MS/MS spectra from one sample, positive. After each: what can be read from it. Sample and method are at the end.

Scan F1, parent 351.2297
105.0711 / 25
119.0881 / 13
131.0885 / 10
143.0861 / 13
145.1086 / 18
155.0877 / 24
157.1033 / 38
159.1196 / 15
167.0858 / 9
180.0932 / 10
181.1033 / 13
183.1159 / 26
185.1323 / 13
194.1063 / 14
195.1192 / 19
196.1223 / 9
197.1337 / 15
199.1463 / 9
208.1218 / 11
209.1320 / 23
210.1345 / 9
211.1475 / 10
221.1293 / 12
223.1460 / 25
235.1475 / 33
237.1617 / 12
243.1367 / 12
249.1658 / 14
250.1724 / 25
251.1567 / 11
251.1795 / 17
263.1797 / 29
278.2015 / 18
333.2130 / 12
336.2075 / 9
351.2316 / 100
Ion formula probably C24H31O2+. Possibly formed in the source. Retention 4.0 min.
Peak assignments: m/z 105.0711 C8H9+ | m/z 143.0861 C11H11+ | m/z 167.0858 C13H11+ | m/z 183.1159 C14H15+ | m/z 185.1323 C14H17+ | m/z 197.1337 C15H17+ | m/z 199.1463 C15H19+ | m/z 209.1320 C16H17+ | m/z 211.1475 C16H19+ | m/z 223.1460 C17H19+ | m/z 235.1475 C18H19+ | m/z 237.1617 C18H21+ | m/z 243.1367 C16H19O2+ | m/z 249.1658 C19H21+ | m/z 251.1795 C19H23+ | m/z 263.1797 C20H23+ (C4H8O2 lost) | m/z 351.2316 C24H31O2+ (precursor)

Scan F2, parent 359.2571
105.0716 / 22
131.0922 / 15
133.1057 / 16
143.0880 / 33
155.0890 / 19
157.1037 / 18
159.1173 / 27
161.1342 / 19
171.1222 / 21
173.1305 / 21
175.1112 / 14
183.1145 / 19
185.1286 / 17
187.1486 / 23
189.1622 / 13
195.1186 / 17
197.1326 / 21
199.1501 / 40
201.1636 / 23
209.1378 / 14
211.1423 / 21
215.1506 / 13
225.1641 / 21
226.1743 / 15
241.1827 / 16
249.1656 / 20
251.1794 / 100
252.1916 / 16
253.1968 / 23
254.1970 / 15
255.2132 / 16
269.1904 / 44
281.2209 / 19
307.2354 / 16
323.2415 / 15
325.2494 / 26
Ion formula probably C23H35O3+. Some main peaks are unassigned, so the spectrum may be mixed. Retention 4.1 min.

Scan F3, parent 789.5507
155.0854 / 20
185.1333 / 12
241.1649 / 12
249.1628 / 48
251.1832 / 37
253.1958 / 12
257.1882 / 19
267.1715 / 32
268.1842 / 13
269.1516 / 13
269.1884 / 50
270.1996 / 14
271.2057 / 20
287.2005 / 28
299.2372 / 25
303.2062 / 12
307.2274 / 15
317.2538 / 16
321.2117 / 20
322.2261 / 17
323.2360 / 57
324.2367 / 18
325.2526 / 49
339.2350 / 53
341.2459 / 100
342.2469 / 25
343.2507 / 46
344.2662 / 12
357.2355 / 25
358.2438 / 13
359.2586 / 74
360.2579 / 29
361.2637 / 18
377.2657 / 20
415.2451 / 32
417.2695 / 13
Ion formula probably C46H77O10+. Retention 4.1 min.
Peak assignments: m/z 155.0854 C12H11+ | m/z 185.1333 C14H17+ | m/z 249.1628 C19H21+ | m/z 251.1832 C12H27O5+ | m/z 253.1958 C19H25+ | m/z 257.1882 C18H25O+ | m/z 267.1715 C19H23O+ | m/z 269.1516 C18H21O2+ | m/z 269.1884 C19H25O+ | m/z 271.2057 C19H27O+ | m/z 287.2005 C19H27O2+ | m/z 299.2372 C21H31O+ | m/z 307.2274 C19H31O3+ | m/z 323.2360 C23H31O+ | m/z 325.2526 C23H33O+ | m/z 339.2350 C16H35O7+ | m/z 341.2459 C23H33O2+ | m/z 343.2507 C19H35O5+ | m/z 359.2586 C23H35O3+ | m/z 377.2657 C23H37O4+

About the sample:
Source given for the study: animalia
Instrument: maXis
Preparation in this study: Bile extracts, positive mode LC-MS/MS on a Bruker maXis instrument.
Material: bile
Method: positive mode LC-MS/MS, maXis
Title: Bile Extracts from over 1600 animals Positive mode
Tags: Bile Acids, Animals, Bile Salts
Repository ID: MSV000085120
